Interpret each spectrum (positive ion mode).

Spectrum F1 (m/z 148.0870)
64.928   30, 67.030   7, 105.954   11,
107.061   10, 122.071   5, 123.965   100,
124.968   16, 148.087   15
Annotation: Tentative composition C8H10N3+. Much of the strong signal is not assigned to this ion. Retention 3.6 min.

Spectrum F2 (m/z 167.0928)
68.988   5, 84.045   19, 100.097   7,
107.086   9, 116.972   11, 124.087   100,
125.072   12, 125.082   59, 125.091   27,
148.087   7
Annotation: Ion C7H11N4O+, likely [M+H]+ of C7H10N4O; structure open. Class: Organonitrogen compounds. A better scan would help confirm this. Retention 3.0 min.
Ranked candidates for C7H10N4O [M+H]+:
  CC(=O)Nc1nc(C)nc(C)n1 (in silico), p=6%
  CC(=O)Nc1nnc(C)c(C)n1 (in silico), p=5%
  N-[6-(methylamino)pyrimidin-4-yl]acetamide, CNc1cc(NC(C)=O)ncn1, p=4%
  something else, p=85%

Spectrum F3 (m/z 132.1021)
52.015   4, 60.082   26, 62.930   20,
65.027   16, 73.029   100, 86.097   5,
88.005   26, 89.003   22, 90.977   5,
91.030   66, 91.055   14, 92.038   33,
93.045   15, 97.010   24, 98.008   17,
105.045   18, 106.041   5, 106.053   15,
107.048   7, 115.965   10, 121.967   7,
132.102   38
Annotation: The ion is C6H14NO2+. Much of the strong signal is not assigned to this ion. Retention 4.6 min.

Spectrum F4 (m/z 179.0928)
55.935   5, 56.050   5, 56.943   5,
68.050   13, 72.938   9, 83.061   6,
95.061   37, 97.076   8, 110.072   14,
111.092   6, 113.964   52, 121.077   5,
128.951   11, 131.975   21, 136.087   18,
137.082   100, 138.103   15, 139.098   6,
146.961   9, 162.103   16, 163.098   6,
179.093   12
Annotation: Tentative composition C8H11N4O+. Retention 4.3 min.

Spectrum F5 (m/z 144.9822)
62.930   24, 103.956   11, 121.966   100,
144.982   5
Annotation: Likely inorganic or metal-containing ion. Retention 3.8 min.

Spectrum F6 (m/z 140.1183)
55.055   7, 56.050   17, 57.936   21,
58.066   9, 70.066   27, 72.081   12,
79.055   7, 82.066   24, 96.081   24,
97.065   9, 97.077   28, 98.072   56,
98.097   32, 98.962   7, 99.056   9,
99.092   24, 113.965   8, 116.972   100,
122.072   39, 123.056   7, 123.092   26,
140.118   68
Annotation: The ion is C7H14N3+. Retention 4.1 min.

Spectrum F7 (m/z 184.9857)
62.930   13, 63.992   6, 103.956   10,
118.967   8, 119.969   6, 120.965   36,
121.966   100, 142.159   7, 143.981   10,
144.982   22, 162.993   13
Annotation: Likely inorganic or metal-containing ion. Retention 4.9 min.

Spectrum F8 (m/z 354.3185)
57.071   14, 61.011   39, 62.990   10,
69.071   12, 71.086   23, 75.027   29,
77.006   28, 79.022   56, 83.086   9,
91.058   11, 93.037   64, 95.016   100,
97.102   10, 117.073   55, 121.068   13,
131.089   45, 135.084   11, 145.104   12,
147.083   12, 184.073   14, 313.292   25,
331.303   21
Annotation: Unknown. Retention 2.6 min.

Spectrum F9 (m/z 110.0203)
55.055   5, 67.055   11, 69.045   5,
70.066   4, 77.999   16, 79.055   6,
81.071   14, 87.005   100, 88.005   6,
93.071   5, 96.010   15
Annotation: Unknown. Retention 2.7 min.

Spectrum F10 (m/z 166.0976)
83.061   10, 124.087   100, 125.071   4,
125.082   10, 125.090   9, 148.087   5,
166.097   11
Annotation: Ion C8H12N3O+, likely [M+H]+ of C8H11N3O; structure open. Retention 3.3 min.
Ranked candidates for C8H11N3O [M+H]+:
  N-(2,5-dimethylpyrimidin-4-yl)acetamide, CC(=O)Nc1nc(C)ncc1C (in silico), p=9%
  CC(=O)Nc1cnc(C)nc1C (in silico), p=4%
  CC(=O)Nc1nc(C)cnc1C (in silico), p=4%
  something else, p=83%

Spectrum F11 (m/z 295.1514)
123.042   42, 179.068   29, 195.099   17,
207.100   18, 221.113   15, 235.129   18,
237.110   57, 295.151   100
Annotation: Ion C14H24NaO5+, likely [M+Na]+ of C14H24O5; structure open. Retention 2.8 min.

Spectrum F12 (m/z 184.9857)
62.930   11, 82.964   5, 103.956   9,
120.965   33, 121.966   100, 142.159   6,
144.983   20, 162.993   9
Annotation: Likely inorganic or metal-containing ion. Retention 4.3 min.

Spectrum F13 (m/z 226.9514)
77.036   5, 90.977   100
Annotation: Likely salt cluster ion: C3H3O6Na4+. A better scan would help confirm this. Retention 4.4 min.

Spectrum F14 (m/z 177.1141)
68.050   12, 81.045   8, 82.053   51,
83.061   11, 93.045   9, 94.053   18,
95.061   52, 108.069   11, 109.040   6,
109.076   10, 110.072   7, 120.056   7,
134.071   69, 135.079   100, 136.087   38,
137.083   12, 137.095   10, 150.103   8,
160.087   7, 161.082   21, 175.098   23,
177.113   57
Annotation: Tentative composition C9H13N4+. A better scan would help confirm this. Retention 3.6 min.

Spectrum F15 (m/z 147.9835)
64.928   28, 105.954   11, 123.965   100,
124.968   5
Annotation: Likely inorganic or metal-containing ion. Retention 4.5 min.

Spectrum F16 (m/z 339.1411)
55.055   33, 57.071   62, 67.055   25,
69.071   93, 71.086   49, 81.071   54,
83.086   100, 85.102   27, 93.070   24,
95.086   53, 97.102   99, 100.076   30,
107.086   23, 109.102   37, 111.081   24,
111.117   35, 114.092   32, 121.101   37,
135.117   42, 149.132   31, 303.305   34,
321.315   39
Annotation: Unassigned. Retention 3.1 min.

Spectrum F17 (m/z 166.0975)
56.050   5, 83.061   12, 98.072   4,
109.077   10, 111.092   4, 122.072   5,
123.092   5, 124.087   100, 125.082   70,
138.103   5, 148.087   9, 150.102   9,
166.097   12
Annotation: Ion C8H12N3O+, likely [M+H]+ of C8H11N3O; structure open. Retention 5.0 min.
Ranked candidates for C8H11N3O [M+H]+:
  N-(2,5-dimethylpyrimidin-4-yl)acetamide, CC(=O)Nc1nc(C)ncc1C (in silico), p=9%
  CC(=O)Nc1cnc(C)nc1C (in silico), p=4%
  CC(=O)Nc1nc(C)cnc1C (in silico), p=4%
  something else, p=83%

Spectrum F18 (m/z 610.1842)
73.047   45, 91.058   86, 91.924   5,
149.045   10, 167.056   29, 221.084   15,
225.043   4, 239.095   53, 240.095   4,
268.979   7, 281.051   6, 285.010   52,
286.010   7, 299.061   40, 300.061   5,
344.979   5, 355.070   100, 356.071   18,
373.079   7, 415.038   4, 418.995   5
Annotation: Likely siloxane background ion. Retention 3.5 min.

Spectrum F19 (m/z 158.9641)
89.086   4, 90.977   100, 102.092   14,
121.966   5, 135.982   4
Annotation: Likely inorganic or metal-containing ion. Retention 3.5 min.

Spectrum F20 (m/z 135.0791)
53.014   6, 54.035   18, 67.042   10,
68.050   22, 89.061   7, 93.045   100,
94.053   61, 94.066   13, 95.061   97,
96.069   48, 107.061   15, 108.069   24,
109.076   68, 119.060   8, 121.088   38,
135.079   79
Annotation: Neutral losses: HCN to 108.069. Retention 3.3 min.

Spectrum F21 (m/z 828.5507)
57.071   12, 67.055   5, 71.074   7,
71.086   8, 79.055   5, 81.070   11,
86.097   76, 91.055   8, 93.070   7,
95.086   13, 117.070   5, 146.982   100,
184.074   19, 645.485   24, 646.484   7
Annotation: Ion C46H80NNaO8P+, likely [M+Na]+ of C46H80NO8P; structure open. Retention 2.7 min.

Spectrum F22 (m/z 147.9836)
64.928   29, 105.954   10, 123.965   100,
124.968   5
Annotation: Likely inorganic or metal-containing ion. Retention 3.0 min.

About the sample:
Mass spectrometer: Q Exactive
Method: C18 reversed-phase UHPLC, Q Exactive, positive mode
Run type: blank
Project: Lab Serum Samples - No Phree Kit 020520
Keywords: mouse, serum
Accession: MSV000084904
